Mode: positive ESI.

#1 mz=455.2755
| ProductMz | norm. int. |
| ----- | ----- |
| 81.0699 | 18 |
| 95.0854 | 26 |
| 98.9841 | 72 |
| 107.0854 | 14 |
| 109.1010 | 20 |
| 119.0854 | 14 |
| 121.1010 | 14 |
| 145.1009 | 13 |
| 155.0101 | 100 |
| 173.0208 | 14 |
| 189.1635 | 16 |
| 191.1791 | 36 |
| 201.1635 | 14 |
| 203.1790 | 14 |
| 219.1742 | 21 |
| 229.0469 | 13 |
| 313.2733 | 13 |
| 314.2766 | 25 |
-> Tentatively the lipid LPG O-15:1 (C21H43O8P, [M+H]+). A better scan would help confirm this. (p = 0.58). Retention time: 5.0 min.
Fragment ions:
m/z 81.0699 C6H9+
m/z 95.0854 C7H11+
m/z 98.9841 H4O4P+
m/z 107.0854 C8H11+
m/z 109.1010 C8H13+
m/z 119.0854 C9H11+
m/z 145.1009 C11H13+
m/z 155.0101 C3H8O5P+
m/z 173.0208 C3H10O6P+
m/z 189.1635 C14H21+
m/z 191.1791 C14H23+
m/z 201.1635 C15H21+
m/z 203.1790 C15H23+
m/z 219.1742 C15H23O+
m/z 229.0469 C6H14O7P+
m/z 313.2733 C19H37O3+ (C2H7O5P lost)

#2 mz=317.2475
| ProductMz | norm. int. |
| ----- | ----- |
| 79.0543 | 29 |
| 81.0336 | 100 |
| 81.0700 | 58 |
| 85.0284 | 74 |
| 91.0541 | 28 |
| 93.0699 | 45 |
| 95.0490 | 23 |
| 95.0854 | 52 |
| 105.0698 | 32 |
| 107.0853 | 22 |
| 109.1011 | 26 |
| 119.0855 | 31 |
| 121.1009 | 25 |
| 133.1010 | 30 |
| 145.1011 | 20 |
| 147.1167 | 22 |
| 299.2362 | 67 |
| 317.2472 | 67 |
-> Composition C21H33O2+; not identified further. A better scan would help confirm this. (p = 0.94). Retention time: 5.0 min.
Fragment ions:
m/z 79.0543 C6H7+
m/z 81.0336 C5H5O+
m/z 81.0700 C6H9+
m/z 85.0284 C4H5O2+
m/z 91.0541 C7H7+
m/z 93.0699 C7H9+
m/z 95.0490 C6H7O+
m/z 95.0854 C7H11+
m/z 105.0698 C8H9+
m/z 107.0853 C8H11+
m/z 109.1011 C8H13+
m/z 119.0855 C9H11+ (C12H22O2 lost)
m/z 145.1011 C11H13+ (C10H20O2 lost)
m/z 147.1167 C11H15+ (C10H18O2 lost)
m/z 299.2362 C21H31O+ (H2O lost)
m/z 317.2472 C21H33O2+ (precursor)

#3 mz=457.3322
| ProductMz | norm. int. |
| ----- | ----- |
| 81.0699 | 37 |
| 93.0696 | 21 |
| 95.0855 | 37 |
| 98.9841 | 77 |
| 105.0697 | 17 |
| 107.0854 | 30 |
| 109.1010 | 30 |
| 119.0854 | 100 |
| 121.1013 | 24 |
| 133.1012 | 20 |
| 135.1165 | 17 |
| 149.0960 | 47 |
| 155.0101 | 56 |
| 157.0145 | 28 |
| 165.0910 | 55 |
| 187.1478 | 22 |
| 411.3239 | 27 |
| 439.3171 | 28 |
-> Composition C29H45O4+; not identified further. Likely class: Prenol lipids. A better scan would help confirm this. (p = 0.90). Retention time: 5.1 min.
Fragment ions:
m/z 81.0699 C6H9+
m/z 93.0696 C7H9+
m/z 95.0855 C7H11+
m/z 105.0697 C8H9+
m/z 107.0854 C8H11+
m/z 109.1010 C8H13+
m/z 119.0854 C9H11+
m/z 149.0960 C10H13O+
m/z 165.0910 C10H13O2+
m/z 187.1478 C14H19+
Chance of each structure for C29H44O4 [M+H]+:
CC(=CCCC(C)=CCCC1(C)CCc2c(C)c(O)c(C)c(C)c2O1)CCC=C(CO)CO (0.12)
CC(=CCCC1(C)CCc2c(C)c(O)c(C)c(C)c2O1)CCC=C(C)CCCC(C)C(=O)O (in silico) (0.04)
none of these (0.84)

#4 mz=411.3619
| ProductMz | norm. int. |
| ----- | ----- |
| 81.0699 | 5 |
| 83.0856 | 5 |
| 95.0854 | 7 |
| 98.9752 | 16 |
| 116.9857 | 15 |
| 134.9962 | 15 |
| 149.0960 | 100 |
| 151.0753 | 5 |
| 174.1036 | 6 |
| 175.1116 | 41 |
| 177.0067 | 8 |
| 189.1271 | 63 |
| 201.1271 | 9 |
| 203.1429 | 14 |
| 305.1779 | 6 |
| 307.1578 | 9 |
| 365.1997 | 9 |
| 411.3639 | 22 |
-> Likely formula C29H46O ([M+H]+, ion C29H47O+). Likely class: Prenol lipids. A better scan would help confirm this. (p = 0.74). Retention time: 5.2 min.
Fragment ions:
m/z 81.0699 C6H9+
m/z 83.0856 C6H11+
m/z 95.0854 C7H11+
m/z 149.0960 C10H13O+
m/z 175.1116 C12H15O+
m/z 189.1271 C13H17O+
m/z 201.1271 C14H17O+
m/z 203.1429 C14H19O+
m/z 411.3639 C29H47O+ (precursor)
Chance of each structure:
CC(C)=CCCC(C)CCCC(C)=CCCC1(C)CCc2cc(C)c(C)c(C)c2O1 as [M+H]+ (0.07)
CC(C)=CCCC(C)CCCC(C)CCCC1(C)CCc2c(C)c(O)c(C)c(C)c2O1 as [M+H-H2O]+ (0.04)
none of these (0.89)

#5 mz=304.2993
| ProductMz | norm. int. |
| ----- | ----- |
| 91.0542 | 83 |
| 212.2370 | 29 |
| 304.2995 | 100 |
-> Tentatively Benzododecinium, CCCCCCCCCCCC[N+](C)(C)Cc1ccccc1 or a related isomer (C21H38N, [M]+). Likely class: Benzene and substituted derivatives. (p = 0.69). Retention time: 5.3 min.
Fragment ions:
m/z 91.0542 C7H7+
m/z 212.2370 C14H30N+ (C7H8 lost)
m/z 304.2995 C21H38N+ (precursor)
Chance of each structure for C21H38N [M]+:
Benzododecinium, CCCCCCCCCCCC[N+](C)(C)Cc1ccccc1 (0.69)
none of these (0.31)

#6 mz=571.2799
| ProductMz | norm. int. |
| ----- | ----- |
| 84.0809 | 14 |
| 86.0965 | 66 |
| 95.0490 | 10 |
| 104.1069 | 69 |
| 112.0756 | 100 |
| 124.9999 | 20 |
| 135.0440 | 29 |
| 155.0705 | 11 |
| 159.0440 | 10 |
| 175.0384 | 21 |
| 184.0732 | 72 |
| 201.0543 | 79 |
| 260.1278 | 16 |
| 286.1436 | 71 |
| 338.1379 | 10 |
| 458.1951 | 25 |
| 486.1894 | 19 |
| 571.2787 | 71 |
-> Possibly a dimer of the ion at 286.1436. Low-mass fragments fit 155.0705 C8H11O3+, 112.0756 C6H10NO+, 104.1069 C5H14NO+, 95.0490 C6H7O+, 86.0965 C5H12N+, 84.0809 C5H10N+. Commonly read as 104.1069 (choline), though other structures fit. Candidate ion formulas, none certain: C34H39N2O6+ (score 0.38, explains 96%). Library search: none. Retention time: 5.5 min.

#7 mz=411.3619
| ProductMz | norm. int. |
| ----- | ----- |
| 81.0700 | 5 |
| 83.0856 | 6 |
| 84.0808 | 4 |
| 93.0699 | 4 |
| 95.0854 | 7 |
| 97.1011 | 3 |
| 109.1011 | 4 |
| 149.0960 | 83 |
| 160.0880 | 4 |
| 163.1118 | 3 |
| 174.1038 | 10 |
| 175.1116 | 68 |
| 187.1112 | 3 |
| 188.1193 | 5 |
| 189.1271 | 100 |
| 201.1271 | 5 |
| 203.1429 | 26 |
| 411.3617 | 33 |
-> Tentatively CC(C)=CCCC(C)CCCC(C)=CCCC1(C)CCc2cc(C)c(C)c(C)c2O1 or a related isomer (C29H46O, [M+H]+). Likely class: Prenol lipids. (p = 0.51). Retention time: 5.6 min.
Fragment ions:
m/z 81.0700 C6H9+
m/z 83.0856 C6H11+
m/z 95.0854 C7H11+
m/z 109.1011 C8H13+
m/z 149.0960 C10H13O+
m/z 174.1038 C12H14O+•
m/z 175.1116 C12H15O+
m/z 189.1271 C13H17O+
m/z 201.1271 C14H17O+
m/z 203.1429 C14H19O+
m/z 411.3617 C29H47O+ (precursor)
Chance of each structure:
CC(C)=CCCC(C)CCCC(C)=CCCC1(C)CCc2cc(C)c(C)c(C)c2O1 as [M+H]+ (0.09)
CC(C)=CCCC(C)CCCC(C)CCCC1(C)CCc2c(C)c(O)c(C)c(C)c2O1 as [M+H-H2O]+ (0.06)
CC(C)=CCCC(C)CCCC(C)=CCCC1(C)CCc2c(C)cc(C)c(C)c2O1 as [M+H]+ (in silico) (0.03)
none of these (0.82)

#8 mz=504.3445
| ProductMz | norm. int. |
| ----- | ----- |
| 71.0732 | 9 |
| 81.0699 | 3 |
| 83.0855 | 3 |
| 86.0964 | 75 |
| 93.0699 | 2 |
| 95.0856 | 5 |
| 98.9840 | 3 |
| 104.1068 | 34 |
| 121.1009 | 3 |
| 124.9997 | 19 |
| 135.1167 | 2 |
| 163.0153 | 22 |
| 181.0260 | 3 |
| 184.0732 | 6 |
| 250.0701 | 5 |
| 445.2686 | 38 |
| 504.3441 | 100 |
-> Tentatively the lipid LPC O-16:0 (C24H52NO6P, [M+Na]+). This ion alone may not settle the call. (p = 0.68). Retention time: 5.6 min.
Fragment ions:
m/z 81.0699 C6H9+
m/z 83.0855 C6H11+
m/z 86.0964 C5H12N+
m/z 95.0856 C7H11+
m/z 104.1068 C5H14NO+
m/z 445.2686 C21H43NaO6P+ (C3H9N lost)
m/z 504.3441 C24H52NNaO6P+ (precursor)

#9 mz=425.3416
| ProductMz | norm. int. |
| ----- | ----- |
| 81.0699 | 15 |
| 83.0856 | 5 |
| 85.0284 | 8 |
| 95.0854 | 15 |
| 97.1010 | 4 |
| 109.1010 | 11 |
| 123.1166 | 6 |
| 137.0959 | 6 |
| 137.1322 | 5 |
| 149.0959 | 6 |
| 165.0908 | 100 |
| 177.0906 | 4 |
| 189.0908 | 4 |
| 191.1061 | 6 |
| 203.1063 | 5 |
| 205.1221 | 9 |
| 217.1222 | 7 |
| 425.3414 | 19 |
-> Tentatively alpha-Tocotrienol, CC(C)=CCCC(C)=CCCC(C)=CCCC1(C)CCc2c(C)c(O)c(C)c(C)c2O1 or a related isomer (C29H44O2, [M+H]+). (p = 0.52). Retention time: 5.8 min.
Fragment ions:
m/z 81.0699 C6H9+
m/z 83.0856 C6H11+
m/z 85.0284 C4H5O2+
m/z 95.0854 C7H11+
m/z 109.1010 C8H13+
m/z 137.0959 C9H13O+
m/z 137.1322 C10H17+
m/z 149.0959 C10H13O+
m/z 165.0908 C10H13O2+
m/z 177.0906 C11H13O2+
m/z 189.0908 C12H13O2+
m/z 191.1061 C12H15O2+
m/z 203.1063 C13H15O2+
m/z 205.1221 C13H17O2+
m/z 217.1222 C14H17O2+
m/z 425.3414 C29H45O2+ (precursor)
Chance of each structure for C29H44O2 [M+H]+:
alpha-Tocotrienol, CC(C)=CCCC(C)=CCCC(C)=CCCC1(C)CCc2c(C)c(O)c(C)c(C)c2O1 (0.39)
C=CC(=C(C)CCC=C(C)CCCC(C)C)C1(C)CCc2c(C)c(O)c(C)c(C)c2O1 (0.03)
none of these (0.58)

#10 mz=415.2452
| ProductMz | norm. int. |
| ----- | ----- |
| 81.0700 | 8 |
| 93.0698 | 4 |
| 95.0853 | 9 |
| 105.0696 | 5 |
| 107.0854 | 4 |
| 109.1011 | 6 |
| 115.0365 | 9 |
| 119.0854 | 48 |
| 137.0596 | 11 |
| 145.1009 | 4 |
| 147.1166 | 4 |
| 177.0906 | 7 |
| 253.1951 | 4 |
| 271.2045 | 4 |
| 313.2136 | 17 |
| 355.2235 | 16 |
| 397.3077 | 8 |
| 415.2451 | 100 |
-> Likely formula C23H36O5 ([M+Na]+, ion C23H36NaO5+). (p = 0.74). Retention time: 5.8 min.
Fragment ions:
m/z 81.0700 C6H9+
m/z 93.0698 C7H9+
m/z 95.0853 C7H11+
m/z 105.0696 C8H9+
m/z 107.0854 C8H11+
m/z 109.1011 C8H13+
m/z 115.0365 C3H8NaO3+
m/z 119.0854 C9H11+
m/z 137.0596 C8H9O2+
m/z 145.1009 C11H13+
m/z 147.1166 C11H15+
m/z 177.0906 C11H13O2+
m/z 253.1951 C19H25+ (C4H11NaO5 lost)
m/z 271.2045 C19H27O+ (C4H9NaO4 lost)
m/z 313.2136 C19H30NaO2+ (C4H6O3 lost)
m/z 355.2235 C21H32NaO3+ (C2H4O2 lost)
m/z 415.2451 C23H36NaO5+ (precursor)

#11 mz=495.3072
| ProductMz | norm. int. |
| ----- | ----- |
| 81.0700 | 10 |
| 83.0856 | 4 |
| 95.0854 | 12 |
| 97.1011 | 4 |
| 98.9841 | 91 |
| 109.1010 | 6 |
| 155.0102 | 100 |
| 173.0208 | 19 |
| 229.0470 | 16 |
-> Likely formula C24H47O8P ([M+H]+, ion C24H48O8P+). (p = 0.99). Retention time: 6.1 min.
Fragment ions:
m/z 81.0700 C6H9+
m/z 83.0856 C6H11+
m/z 95.0854 C7H11+
m/z 97.1011 C7H13+
m/z 98.9841 H4O4P+
m/z 109.1010 C8H13+
m/z 155.0102 C3H8O5P+
m/z 173.0208 C3H10O6P+
m/z 229.0470 C6H14O7P+

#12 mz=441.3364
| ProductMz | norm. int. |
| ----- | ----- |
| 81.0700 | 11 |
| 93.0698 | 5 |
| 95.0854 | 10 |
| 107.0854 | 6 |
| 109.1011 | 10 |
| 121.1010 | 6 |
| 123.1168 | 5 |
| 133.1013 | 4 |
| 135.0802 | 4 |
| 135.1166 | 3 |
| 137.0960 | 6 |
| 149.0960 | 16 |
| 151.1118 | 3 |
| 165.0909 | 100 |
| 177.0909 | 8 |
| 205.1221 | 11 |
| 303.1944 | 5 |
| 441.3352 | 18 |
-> Tentatively 13'-hydroxy-alpha-tocotrienol, CC(=CCCC(C)=CCCC(C)=CCCC1(C)CCc2c(C)c(O)c(C)c(C)c2O1)CO or a related isomer (C29H44O3, [M+H]+). Likely class: Prenol lipids. (p = 0.51). Retention time: 6.1 min.
Fragment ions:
m/z 81.0700 C6H9+
m/z 93.0698 C7H9+
m/z 95.0854 C7H11+
m/z 107.0854 C8H11+
m/z 109.1011 C8H13+
m/z 137.0960 C9H13O+
m/z 149.0960 C10H13O+
m/z 165.0909 C10H13O2+
m/z 177.0909 C11H13O2+
m/z 205.1221 C13H17O2+
m/z 303.1944 C19H27O3+ (C10H18 lost)
m/z 441.3352 C29H45O3+ (precursor)
Chance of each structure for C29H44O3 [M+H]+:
13'-hydroxy-alpha-tocotrienol, CC(=CCCC(C)=CCCC(C)=CCCC1(C)CCc2c(C)c(O)c(C)c(C)c2O1)CO (0.18)
Vatiquinone, CC(C)=CCCC(C)=CCCC(C)=CCCC(C)(O)CCC1=C(C)C(=O)C(C)=C(C)C1=O (0.06)
none of these (0.76)

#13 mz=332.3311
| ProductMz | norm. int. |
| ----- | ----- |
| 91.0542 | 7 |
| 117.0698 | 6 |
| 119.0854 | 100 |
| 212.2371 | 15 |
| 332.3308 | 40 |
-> Tentatively dodecyl-[(4-ethylphenyl)methyl]-dimethylazanium, CCCCCCCCCCCC[N+](C)(C)Cc1ccc(CC)cc1 or a related isomer (C23H42N, [M]+). Likely class: Benzene and substituted derivatives. (p = 0.52). Retention time: 6.2 min.
Fragment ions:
m/z 91.0542 C7H7+
m/z 117.0698 C9H9+
m/z 119.0854 C9H11+
m/z 212.2371 C14H30N+ (C9H12 lost)
m/z 332.3308 C23H42N+ (precursor)
Chance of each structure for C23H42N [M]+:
dodecyl-[(4-ethylphenyl)methyl]-dimethylazanium, CCCCCCCCCCCC[N+](C)(C)Cc1ccc(CC)cc1 (0.48)
none of these (0.52)

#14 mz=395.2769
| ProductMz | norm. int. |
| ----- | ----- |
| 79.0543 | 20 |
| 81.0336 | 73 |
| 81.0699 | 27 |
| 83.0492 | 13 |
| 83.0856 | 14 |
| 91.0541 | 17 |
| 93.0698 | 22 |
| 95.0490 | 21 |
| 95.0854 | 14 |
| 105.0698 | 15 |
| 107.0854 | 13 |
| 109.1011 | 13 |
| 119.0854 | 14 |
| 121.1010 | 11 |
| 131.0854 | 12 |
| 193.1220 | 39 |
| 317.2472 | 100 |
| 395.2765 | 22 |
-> Low-mass fragments fit 131.0854 C10H11+, 119.0854 C9H11+, 109.1011 C8H13+, 107.0854 C8H11+, 105.0698 C8H9+, 95.0854 C7H11+, 95.0490 C6H7O+, 93.0698 C7H9+, 91.0541 C7H7+, 83.0856 C6H11+, 83.0492 C5H7O+, 81.0699 C6H9+, 81.0336 C5H5O+, 79.0543 C6H7+. Commonly read as 91.0541 (benzyl or tropylium), though other structures fit. Candidate ion formulas, none certain: C21H40NaO5+ (score 0.13, explains 100%). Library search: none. Retention time: 6.2 min.

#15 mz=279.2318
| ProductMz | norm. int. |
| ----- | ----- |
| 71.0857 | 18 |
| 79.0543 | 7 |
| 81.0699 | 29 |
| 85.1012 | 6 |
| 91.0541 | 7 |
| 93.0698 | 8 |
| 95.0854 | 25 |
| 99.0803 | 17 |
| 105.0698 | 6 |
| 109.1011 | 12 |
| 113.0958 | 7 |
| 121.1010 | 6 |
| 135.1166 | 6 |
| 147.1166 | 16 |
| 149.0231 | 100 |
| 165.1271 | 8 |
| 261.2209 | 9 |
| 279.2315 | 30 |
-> Composition C18H31O2+; not identified further. Likely class: Fatty Acyls. May be an in-source fragment. (p = 1.00). Retention time: 6.3 min.
Fragment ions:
m/z 71.0857 C5H11+
m/z 79.0543 C6H7+
m/z 81.0699 C6H9+ (C12H22O2 lost)
m/z 85.1012 C6H13+ (C12H18O2 lost)
m/z 91.0541 C7H7+ (C11H24O2 lost)
m/z 93.0698 C7H9+ (C11H22O2 lost)
m/z 95.0854 C7H11+ (C11H20O2 lost)
m/z 99.0803 C6H11O+ (C12H20O lost)
m/z 105.0698 C8H9+ (C10H22O2 lost)
m/z 109.1011 C8H13+ (C10H18O2 lost)
m/z 113.0958 C7H13O+ (C11H18O lost)
m/z 147.1166 C11H15+ (C7H16O2 lost)
m/z 165.1271 C11H17O+ (C7H14O lost)
m/z 261.2209 C18H29O+ (H2O lost)
m/z 279.2315 C18H31O2+ (precursor)

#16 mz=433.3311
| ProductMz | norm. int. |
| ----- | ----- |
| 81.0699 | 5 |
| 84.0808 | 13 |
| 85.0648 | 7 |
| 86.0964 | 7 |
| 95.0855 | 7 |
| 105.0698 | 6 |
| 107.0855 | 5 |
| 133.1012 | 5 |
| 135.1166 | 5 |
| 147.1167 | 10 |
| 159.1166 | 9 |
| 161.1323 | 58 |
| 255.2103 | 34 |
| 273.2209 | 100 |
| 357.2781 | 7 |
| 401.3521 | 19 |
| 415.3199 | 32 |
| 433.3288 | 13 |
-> Precursor loses H2O to 415.3199. Low-mass fragments fit 161.1323 C12H17+, 159.1166 C12H15+, 147.1167 C11H15+, 107.0855 C8H11+, 105.0698 C8H9+, 95.0855 C7H11+, 86.0964 C5H12N+, 85.0648 C5H9O+, 84.0808 C5H10N+. No confident formula. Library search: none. Retention time: 6.3 min.

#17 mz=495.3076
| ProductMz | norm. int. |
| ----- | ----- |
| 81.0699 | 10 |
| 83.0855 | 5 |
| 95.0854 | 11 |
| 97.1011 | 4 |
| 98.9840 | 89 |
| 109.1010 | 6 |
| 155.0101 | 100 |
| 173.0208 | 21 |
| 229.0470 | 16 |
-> Likely formula C24H47O8P ([M+H]+, ion C24H48O8P+). Likely class: Glycerophospholipids. (p = 0.99). Retention time: 6.3 min.
Fragment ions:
m/z 81.0699 C6H9+
m/z 83.0855 C6H11+
m/z 95.0854 C7H11+
m/z 98.9840 H4O4P+
m/z 109.1010 C8H13+
m/z 155.0101 C3H8O5P+
m/z 173.0208 C3H10O6P+
m/z 229.0470 C6H14O7P+

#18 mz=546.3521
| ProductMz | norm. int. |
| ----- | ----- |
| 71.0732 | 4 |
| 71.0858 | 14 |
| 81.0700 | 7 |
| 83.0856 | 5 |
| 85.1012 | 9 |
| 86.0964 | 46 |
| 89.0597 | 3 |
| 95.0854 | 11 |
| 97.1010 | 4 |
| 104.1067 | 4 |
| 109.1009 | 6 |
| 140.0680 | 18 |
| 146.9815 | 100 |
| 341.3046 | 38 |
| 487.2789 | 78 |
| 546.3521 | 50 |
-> Likely formula C26H54NO7P ([M+Na]+, ion C26H54NNaO7P+). (p = 0.98). Retention time: 6.4 min.
Fragment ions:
m/z 71.0858 C5H11+
m/z 81.0700 C6H9+
m/z 83.0856 C6H11+
m/z 85.1012 C6H13+
m/z 86.0964 C5H12N+
m/z 95.0854 C7H11+
m/z 104.1067 C5H14NO+
m/z 109.1009 C8H13+
m/z 140.0680 C5H11NNaO2+
m/z 146.9815 C2H5NaO4P+
m/z 341.3046 C21H41O3+
m/z 487.2789 C23H45NaO7P+ (C3H9N lost)
m/z 546.3521 C26H54NNaO7P+ (precursor)

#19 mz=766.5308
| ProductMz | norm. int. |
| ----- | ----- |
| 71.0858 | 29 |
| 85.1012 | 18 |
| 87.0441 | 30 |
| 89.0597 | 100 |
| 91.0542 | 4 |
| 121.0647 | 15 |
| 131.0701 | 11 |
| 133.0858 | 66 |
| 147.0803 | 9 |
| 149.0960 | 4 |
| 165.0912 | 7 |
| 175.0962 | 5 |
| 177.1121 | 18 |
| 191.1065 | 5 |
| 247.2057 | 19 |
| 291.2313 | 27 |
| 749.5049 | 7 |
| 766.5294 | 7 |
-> Tentatively CCCCCCCCCc1ccc(OCCOCCOCCOCCOCCOCCOCCOCCOCCOCCOCCOCCO)cc1 or a related isomer (C39H72O13, [M+NH4]+). (p = 0.52). Retention time: 6.5 min.
Fragment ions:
m/z 71.0858 C5H11+
m/z 85.1012 C6H13+
m/z 87.0441 C4H7O2+
m/z 89.0597 C4H9O2+
m/z 91.0542 C7H7+
m/z 121.0647 C8H9O+
m/z 131.0701 C6H11O3+
m/z 147.0803 C10H11O+
m/z 149.0960 C10H13O+
m/z 165.0912 C10H13O2+
m/z 175.0962 C8H15O4+
m/z 177.1121 C8H17O4+
m/z 191.1065 C12H15O2+
m/z 247.2057 C17H27O+
m/z 291.2313 C19H31O2+
m/z 749.5049 C39H73O13+ (NH3 lost)
m/z 766.5294 C39H76NO13+ (precursor)
Chance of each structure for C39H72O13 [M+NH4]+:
CCCCCCCCCc1ccc(OCCOCCOCCOCCOCCOCCOCCOCCOCCOCCOCCOCCO)cc1 (0.23)
CCCCCCC(C)(C)c1ccc(OCCOCCOCCOCCOCCOCCOCCOCCOCCOCCOCCOCCO)cc1 (0.04)
none of these (0.73)

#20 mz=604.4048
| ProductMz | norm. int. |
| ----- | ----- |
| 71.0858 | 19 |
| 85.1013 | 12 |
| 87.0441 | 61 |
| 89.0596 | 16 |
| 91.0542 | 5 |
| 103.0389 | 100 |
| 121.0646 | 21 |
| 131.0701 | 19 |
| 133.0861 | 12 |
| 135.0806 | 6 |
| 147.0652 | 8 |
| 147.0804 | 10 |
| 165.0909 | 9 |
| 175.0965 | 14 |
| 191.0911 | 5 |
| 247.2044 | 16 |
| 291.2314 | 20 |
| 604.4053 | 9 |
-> Tentatively CCCCCCCCCc1ccc(OCCOCCOCCOCCOCCOCCOCCOCC(=O)O)cc1 or a related isomer (C31H54O10, [M+NH4]+). Likely class: Phenol ethers. (p = 0.52). Retention time: 6.8 min.
Fragment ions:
m/z 71.0858 C5H11+
m/z 85.1013 C6H13+
m/z 87.0441 C4H7O2+
m/z 89.0596 C4H9O2+
m/z 91.0542 C7H7+
m/z 103.0389 C4H7O3+
m/z 121.0646 C8H9O+
m/z 131.0701 C6H11O3+
m/z 135.0806 C9H11O+
m/z 147.0652 C6H11O4+
m/z 147.0804 C10H11O+
m/z 165.0909 C10H13O2+
m/z 175.0965 C8H15O4+
m/z 191.0911 C8H15O5+
m/z 291.2314 C19H31O2+
m/z 604.4053 C31H58NO10+ (precursor)
Chance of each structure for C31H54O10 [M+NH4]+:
CCCCCCCCCc1ccc(OCCOCCOCCOCCOCCOCCOCCOCC(=O)O)cc1 (0.28)
CCC(C)CCC(CC)c1ccc(OCCOCCOCCOCCOCCOCCOCCOCC(=O)O)cc1 (0.05)
CCCCCCC(C)(C)c1ccc(OCCOCCOCCOCCOCCOCCOCCOCC(=O)O)cc1 (in silico) (0.03)
none of these (0.64)

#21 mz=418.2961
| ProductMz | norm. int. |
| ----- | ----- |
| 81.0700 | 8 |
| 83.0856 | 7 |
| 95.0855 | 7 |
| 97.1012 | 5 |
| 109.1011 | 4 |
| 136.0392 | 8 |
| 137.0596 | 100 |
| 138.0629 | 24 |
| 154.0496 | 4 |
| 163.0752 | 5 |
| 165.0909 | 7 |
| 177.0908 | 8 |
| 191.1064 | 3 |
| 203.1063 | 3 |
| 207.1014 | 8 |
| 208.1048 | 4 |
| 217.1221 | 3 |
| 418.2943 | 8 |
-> Tentative composition C25H40NO4+. A better scan would help confirm this. (p = 0.85). Retention time: 6.8 min.
Fragment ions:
m/z 81.0700 C6H9+
m/z 83.0856 C6H11+
m/z 95.0855 C7H11+
m/z 97.1012 C7H13+
m/z 109.1011 C8H13+
m/z 136.0392 C7H6NO2+
m/z 137.0596 C8H9O2+
m/z 163.0752 C10H11O2+
m/z 165.0909 C10H13O2+
m/z 177.0908 C11H13O2+
m/z 207.1014 C12H15O3+
m/z 418.2943 C25H40NO4+ (precursor)

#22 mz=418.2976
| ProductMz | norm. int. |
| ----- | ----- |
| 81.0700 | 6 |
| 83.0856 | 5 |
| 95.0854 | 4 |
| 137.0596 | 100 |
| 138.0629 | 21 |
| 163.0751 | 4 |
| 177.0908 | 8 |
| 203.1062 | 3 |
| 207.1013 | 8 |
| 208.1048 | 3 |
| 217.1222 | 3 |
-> Low-mass fragments fit 81.0700 C6H9+. Candidate ion formulas, none certain: C22H44NO4S+ (score 0.42, explains 84%). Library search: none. Retention time: 6.9 min.

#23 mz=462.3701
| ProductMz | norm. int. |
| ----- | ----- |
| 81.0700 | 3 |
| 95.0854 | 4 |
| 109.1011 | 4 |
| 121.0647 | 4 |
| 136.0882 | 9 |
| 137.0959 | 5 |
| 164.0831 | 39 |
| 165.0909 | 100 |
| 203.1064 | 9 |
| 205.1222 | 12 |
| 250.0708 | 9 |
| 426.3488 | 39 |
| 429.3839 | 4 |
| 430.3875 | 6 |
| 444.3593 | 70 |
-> Precursor loses H2O to 444.3593, 2 H2O to 426.3488. Candidate ion formulas, none certain: C25H53NO4P+ (score 0.87, explains 88%); C27H48N3O3+ (score 0.09, explains 84%). Top candidate: [M+H]+ of C25H52NO4P. Assuming C25H53NO4P+: peaks explained: 444.3593 C25H51NO3P+, 137.0959 C9H13O+, 121.0647 C8H9O+. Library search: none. Retention time: 7.0 min.

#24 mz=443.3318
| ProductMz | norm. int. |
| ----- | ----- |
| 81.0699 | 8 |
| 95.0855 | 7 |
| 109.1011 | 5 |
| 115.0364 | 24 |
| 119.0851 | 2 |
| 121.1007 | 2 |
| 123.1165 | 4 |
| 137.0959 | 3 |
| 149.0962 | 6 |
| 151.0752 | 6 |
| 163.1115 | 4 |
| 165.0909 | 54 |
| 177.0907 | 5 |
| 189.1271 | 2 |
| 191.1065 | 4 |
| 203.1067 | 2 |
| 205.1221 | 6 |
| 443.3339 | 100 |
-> Low-mass fragments fit 163.1115 C11H15O+, 149.0962 C10H13O+, 137.0959 C9H13O+, 109.1011 C8H13+, 95.0855 C7H11+, 81.0699 C6H9+. No confident formula. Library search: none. Retention time: 7.1 min.

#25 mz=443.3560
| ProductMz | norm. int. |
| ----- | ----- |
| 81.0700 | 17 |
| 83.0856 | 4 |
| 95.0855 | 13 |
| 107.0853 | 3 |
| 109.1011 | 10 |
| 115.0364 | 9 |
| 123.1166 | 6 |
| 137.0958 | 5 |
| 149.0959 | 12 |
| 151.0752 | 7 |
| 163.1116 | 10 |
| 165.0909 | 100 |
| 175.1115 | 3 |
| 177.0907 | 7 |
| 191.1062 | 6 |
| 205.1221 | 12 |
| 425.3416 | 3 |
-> Low-mass fragments fit 163.1116 C11H15O+, 149.0959 C10H13O+, 137.0958 C9H13O+, 109.1011 C8H13+, 95.0855 C7H11+, 81.0700 C6H9+. Candidate ion formulas, none certain: C26H51O3S+ (score 0.23, explains 92%). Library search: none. Retention time: 7.1 min.

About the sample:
Listed for the study as a whole: Homo sapiens, Solanum lycopersicum
Instrument: Q Exactive
Study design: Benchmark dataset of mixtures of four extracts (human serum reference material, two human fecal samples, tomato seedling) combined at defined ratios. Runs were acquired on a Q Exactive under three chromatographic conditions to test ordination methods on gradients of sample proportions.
Extract: 70/30 methanol/water, SPE
Method: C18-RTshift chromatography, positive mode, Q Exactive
Group: mixture percent fecal 1_fecal 2_tomato_serum: 75_0_0_25
Material: mixture of extracts
Study: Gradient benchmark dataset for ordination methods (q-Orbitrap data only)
